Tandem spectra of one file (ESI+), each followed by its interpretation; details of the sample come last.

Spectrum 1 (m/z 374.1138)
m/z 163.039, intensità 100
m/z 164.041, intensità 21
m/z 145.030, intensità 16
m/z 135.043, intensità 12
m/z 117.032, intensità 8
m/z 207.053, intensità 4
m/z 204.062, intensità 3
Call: Formula candidates: C16H19F3N3O2S+ 0.27. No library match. RT = 53 s

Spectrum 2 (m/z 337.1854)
m/z 207.064, intensità 100 <C9H9N3O3+•>
m/z 175.039, intensità 37
m/z 337.185, intensità 32 <C16H25N4O4+ precursor>
m/z 147.043, intensità 18 <C7H5N3O+•>
m/z 208.067, intensità 17
m/z 176.041, intensità 6
m/z 114.102, intensità 6 <C5H12N3+>
m/z 131.129, intensità 5 <C5H15N4+>
m/z 320.163, intensità 5 <C16H22N3O4+ (NH3 lost)>
m/z 148.046, intensità 4
Call: Tentatively Sinapoylagmatine, COc1cc(C=CC(=O)NCCCCN=C(N)N)cc(OC)c1O (C16H24N4O4, [M+H]+). RT = 125 s.
Candidates for C16H24N4O4 [M+H]+, with the chance of each: Sinapoylagmatine, COc1cc(C=CC(=O)NCCCCN=C(N)N)cc(OC)c1O, p=65%; something else, p=35%

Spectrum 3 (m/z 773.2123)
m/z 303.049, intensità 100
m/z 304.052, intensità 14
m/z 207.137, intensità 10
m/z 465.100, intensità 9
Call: Composition C33H41O21+; not identified further. A better scan would help confirm this. RT = 135 s

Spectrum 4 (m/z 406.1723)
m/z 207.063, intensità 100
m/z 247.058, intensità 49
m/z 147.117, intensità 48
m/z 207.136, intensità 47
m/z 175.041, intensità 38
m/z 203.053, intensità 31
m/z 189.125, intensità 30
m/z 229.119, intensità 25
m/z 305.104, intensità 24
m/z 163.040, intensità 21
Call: By mass alone: 147.117 C11H15+. No confident formula. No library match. RT = 138 s

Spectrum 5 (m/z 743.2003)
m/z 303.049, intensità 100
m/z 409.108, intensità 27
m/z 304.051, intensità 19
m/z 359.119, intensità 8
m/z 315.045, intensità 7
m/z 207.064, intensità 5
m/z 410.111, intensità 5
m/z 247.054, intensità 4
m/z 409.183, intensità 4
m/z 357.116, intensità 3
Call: Best ion formula, uncertain: C32H39O20+. A better scan would help confirm this. RT = 140 s

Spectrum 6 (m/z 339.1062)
m/z 147.044, intensità 100 <C9H7O2+ (C7H12O6 lost)>
m/z 207.064, intensità 25
m/z 175.038, intensità 10
m/z 119.050, intensità 10 <C8H7O+>
m/z 148.047, intensità 10
m/z 163.039, intensità 9 <C9H7O3+ (C7H12O5 lost)>
m/z 337.185, intensità 8
Call: [M+H]+ of C16H18O8; a weak lead is 4-P-Coumaroylquinic acid, O=C(C=Cc1ccc(O)cc1)OC1C(O)CC(O)(C(=O)O)CC1O or something close to it. RT = 146 s.
Candidates for C16H18O8 [M+H]+, with the chance of each: O=C(C=Cc1ccc(O)cc1)OC1CC(O)(C(=O)O)CC(O)C1O, p=30%; 4-P-Coumaroylquinic acid, O=C(C=Cc1ccc(O)cc1)OC1C(O)CC(O)(C(=O)O)CC1O, p=12%; something else, p=58%

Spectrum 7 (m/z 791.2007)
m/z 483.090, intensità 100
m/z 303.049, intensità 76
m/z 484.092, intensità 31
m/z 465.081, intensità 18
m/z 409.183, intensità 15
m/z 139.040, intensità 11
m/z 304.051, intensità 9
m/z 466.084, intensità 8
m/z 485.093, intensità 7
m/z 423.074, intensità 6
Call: Best ion formula, uncertain: C36H39O20+. RT = 154 s

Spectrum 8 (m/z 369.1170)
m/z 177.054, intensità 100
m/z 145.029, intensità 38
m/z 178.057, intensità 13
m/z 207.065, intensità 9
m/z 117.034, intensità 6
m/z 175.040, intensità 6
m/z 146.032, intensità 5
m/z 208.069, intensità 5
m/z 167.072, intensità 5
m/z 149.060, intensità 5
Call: Composition C17H21O9+; not identified further. A better scan would help confirm this. RT = 155 s

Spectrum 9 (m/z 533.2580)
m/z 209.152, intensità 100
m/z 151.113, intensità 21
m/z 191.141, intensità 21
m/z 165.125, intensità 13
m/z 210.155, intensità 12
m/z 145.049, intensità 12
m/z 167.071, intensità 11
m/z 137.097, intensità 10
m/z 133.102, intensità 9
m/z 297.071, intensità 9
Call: Best ion formula, uncertain: C25H41O12+. A better scan would help confirm this. RT = 156 s

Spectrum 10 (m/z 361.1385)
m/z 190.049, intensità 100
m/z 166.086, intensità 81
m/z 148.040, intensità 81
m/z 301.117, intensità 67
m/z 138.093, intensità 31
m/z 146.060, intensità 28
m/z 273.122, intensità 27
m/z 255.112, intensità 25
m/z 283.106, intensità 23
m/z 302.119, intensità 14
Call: Likely formula C18H20N2O6 ([M+H]+, ion C18H21N2O6+). RT = 162 s

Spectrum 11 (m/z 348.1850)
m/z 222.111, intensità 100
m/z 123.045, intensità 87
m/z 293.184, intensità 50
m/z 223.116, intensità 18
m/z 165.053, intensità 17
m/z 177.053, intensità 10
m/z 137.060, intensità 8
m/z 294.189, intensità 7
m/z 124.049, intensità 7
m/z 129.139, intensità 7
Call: By mass alone: 129.139 C7H17N2+, 123.045 C7H7O2+. No confident formula. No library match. RT = 165 s

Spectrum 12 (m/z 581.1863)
m/z 245.091, intensità 100 <C10H15NO6+•>
m/z 291.096, intensità 52
m/z 227.080, intensità 26 <C10H13NO5+•>
m/z 188.070, intensità 24 <C9H8N4O+•>
m/z 273.086, intensità 24 <C11H15NO7+•>
m/z 130.065, intensità 19 <C9H8N+>
m/z 246.094, intensità 14
m/z 159.092, intensità 11 <C10H11N2+>
m/z 292.099, intensità 8
m/z 201.101, intensità 7
Call: Tentatively Malonyltryptophan, O=C(O)CC(=O)NC(Cc1c[nH]c2ccccc12)C(=O)O (C14H14N2O5, [2M+H]+). This ion alone may not settle the call. RT = 165 s

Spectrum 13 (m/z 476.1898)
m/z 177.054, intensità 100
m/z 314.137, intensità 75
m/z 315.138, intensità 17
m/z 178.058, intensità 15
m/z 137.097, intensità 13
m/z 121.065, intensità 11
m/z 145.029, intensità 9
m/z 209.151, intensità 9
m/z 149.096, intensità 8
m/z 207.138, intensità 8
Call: Composition C24H30NO9+; not identified further. RT = 173 s

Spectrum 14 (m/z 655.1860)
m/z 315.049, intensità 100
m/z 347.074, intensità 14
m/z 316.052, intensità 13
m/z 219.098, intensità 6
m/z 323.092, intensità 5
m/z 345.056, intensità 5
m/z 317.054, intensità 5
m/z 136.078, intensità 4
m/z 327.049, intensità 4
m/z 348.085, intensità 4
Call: Composition C29H35O17+; not identified further. A better scan would help confirm this. RT = 174 s

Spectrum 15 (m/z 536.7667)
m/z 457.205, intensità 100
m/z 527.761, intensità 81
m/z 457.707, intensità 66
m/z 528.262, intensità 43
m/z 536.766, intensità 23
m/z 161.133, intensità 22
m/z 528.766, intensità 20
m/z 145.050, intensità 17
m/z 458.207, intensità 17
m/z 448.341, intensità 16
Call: By mass alone: 161.133 C12H17+. No confident formula. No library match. RT = 175 s

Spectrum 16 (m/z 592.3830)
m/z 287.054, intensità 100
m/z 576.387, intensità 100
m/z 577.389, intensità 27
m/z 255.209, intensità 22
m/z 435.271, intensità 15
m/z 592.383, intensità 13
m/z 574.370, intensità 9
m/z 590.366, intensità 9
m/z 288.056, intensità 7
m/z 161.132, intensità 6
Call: Best ion formula, uncertain: C33H54NO8+. A better scan would help confirm this. RT = 181 s

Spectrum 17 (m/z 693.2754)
m/z 301.117, intensità 100
m/z 319.127, intensità 96 <C11H19N4O7+>
m/z 204.065, intensità 41
m/z 259.106, intensità 25
m/z 320.130, intensità 22
m/z 302.119, intensità 17
m/z 325.115, intensità 17
m/z 337.135, intensità 14
m/z 166.086, intensità 11 <C9H12NO2+>
m/z 373.137, intensità 11
Call: Likely formula C35H40N4O11 ([M+H]+, ion C35H41N4O11+). RT = 181 s.
Candidates for C35H40N4O11 [M+H]+, with the chance of each: COC(=O)C1C(=O)c2c([nH]c(Cc3[nH]c(C=O)c(C)c3CCO)c2C)C1c1[nH]c(C=C2NC(=O)C(C(O)CO)=C2CO)c(C)c1CCC(=O)O (in silico), p=11%; something else, p=89%

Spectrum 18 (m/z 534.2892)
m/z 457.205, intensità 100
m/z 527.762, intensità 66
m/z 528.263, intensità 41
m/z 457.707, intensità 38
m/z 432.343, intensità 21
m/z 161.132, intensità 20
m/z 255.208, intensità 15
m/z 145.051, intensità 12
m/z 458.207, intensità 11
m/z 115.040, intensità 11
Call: By mass alone: 161.132 C12H17+, 115.040 C5H7O3+. No confident formula. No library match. RT = 184 s

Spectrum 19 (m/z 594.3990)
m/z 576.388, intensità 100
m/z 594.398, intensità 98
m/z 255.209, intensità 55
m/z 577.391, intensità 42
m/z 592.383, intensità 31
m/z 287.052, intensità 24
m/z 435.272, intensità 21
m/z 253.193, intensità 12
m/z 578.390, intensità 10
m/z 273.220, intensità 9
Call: No confident formula. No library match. RT = 184 s

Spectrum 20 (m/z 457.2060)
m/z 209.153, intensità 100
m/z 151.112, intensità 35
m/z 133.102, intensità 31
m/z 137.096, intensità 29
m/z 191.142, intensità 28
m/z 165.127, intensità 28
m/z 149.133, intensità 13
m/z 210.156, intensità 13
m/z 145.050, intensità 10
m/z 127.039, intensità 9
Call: Composition C22H33O10+; not identified further. A better scan would help confirm this. RT = 189 s

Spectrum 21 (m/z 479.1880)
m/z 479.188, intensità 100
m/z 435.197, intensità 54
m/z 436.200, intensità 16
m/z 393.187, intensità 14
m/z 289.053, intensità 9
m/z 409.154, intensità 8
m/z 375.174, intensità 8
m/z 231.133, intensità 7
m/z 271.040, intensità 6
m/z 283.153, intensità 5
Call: Composition C22H32NaO10+; not identified further. A better scan would help confirm this. RT = 193 s

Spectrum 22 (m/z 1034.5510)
m/z 1034.551, intensità 100
m/z 255.210, intensità 38
m/z 578.403, intensità 30
m/z 416.351, intensità 22
m/z 579.405, intensità 20 <C37H55O5+>
m/z 273.218, intensità 17
m/z 145.049, intensità 13
m/z 398.339, intensità 13
m/z 161.132, intensità 10
m/z 1017.548, intensità 9 <C50H83NO20+•>
Call: Composition C50H84NO21+; not identified further. RT = 193 s

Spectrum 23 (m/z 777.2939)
m/z 423.114, intensità 100
m/z 391.088, intensità 97
m/z 588.194, intensità 74
m/z 589.198, intensità 41
m/z 777.294, intensità 38 <C36H50NaO17+ precursor>
m/z 392.091, intensità 36
m/z 424.117, intensità 22
m/z 369.104, intensità 15 <C13H21O12+>
m/z 422.108, intensità 14
m/z 620.218, intensità 14
Call: Best ion formula, uncertain: C36H50NaO17+. This ion alone may not settle the call. RT = 193 s

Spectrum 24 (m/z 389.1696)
m/z 204.065, intensità 100 <C11H10NO3+ (C9H15NO3 lost)>
m/z 172.039, intensità 18 <C10H6NO2+>
m/z 205.068, intensità 13
m/z 357.143, intensità 10
m/z 166.086, intensità 5 <C9H12NO2+>
m/z 138.091, intensità 4 <C8H12NO+>
Call: Likely formula C20H24N2O6 ([M+H]+, ion C20H25N2O6+). RT = 199 s

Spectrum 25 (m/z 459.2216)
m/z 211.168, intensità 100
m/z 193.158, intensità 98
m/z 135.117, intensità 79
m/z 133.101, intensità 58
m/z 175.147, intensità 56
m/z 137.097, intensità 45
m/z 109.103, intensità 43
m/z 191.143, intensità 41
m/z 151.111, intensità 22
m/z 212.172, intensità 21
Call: Composition C22H35O10+; not identified further. A better scan would help confirm this. RT = 200 s

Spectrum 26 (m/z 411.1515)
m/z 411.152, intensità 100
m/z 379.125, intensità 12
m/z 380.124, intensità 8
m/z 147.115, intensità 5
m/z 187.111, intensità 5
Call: Best ion formula, uncertain: C20H24N2NaO6+. This ion alone may not settle the call. RT = 200 s

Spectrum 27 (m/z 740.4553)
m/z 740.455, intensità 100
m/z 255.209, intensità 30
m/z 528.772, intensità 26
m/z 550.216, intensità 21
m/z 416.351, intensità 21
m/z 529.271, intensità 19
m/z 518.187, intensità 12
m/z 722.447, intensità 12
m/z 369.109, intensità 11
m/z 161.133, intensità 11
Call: Mass differences fit H2O to 722.447, C12H20O10 to 416.351. By mass alone: 161.133 C12H17+. No confident formula. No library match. RT = 214 s

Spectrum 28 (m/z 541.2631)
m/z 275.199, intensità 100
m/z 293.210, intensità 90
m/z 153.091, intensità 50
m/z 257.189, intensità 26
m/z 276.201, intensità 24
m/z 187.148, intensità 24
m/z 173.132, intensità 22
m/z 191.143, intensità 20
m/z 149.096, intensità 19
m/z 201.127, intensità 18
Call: Best ion formula, uncertain: C27H41O11+. This ion alone may not settle the call. RT = 218 s

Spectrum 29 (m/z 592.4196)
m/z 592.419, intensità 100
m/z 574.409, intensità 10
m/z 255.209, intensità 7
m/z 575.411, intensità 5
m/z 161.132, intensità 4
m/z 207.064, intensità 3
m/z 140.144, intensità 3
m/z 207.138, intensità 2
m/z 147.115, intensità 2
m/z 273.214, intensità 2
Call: By mass alone: 161.132 C12H17+, 140.144 C9H18N+. No confident formula. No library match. RT = 219 s

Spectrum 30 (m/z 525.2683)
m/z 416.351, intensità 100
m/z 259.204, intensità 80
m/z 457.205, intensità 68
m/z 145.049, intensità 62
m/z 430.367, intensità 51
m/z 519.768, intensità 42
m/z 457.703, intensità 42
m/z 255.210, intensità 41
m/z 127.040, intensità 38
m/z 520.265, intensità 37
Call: By mass alone: 127.040 C6H7O3+. No confident formula. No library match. RT = 220 s

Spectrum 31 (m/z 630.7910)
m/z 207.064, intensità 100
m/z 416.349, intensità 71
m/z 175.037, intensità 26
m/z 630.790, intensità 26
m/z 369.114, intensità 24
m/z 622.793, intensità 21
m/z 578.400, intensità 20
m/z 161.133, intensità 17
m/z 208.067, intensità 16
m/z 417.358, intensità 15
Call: By mass alone: 161.133 C12H17+. No confident formula. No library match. RT = 221 s

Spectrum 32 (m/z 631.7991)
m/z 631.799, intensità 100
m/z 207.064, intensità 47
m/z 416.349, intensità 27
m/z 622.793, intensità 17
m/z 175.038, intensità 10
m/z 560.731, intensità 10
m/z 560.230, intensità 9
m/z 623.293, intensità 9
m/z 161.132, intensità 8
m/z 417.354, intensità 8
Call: By mass alone: 161.132 C12H17+. No confident formula. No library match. RT = 222 s

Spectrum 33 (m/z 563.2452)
m/z 563.246, intensità 100 <C27H40NaO11+ precursor>
m/z 519.255, intensità 48 <C26H40NaO9+ (CO2 lost)>
m/z 520.258, intensità 18
m/z 477.244, intensità 14
m/z 315.191, intensità 12
m/z 459.234, intensità 7 <C24H36NaO7+ (C3H4O4 lost)>
m/z 521.260, intensità 6
m/z 366.163, intensità 4
m/z 478.249, intensità 4
m/z 271.038, intensità 3
Call: Best ion formula, uncertain: C27H40NaO11+. A better scan would help confirm this. RT = 227 s

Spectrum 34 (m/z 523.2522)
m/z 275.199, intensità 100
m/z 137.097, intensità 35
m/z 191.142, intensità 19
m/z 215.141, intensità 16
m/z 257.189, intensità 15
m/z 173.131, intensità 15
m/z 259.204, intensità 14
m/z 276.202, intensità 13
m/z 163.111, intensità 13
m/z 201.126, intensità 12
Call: Best ion formula, uncertain: C27H39O10+. This ion alone may not settle the call. RT = 227 s

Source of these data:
Organism or sample type: Solanum lycopersicum
Acquired on: maXis
Method: maXis QTOF, C18, positive mode
Material: wilted petiole
Study: 3D Nightshade MaXis
Repository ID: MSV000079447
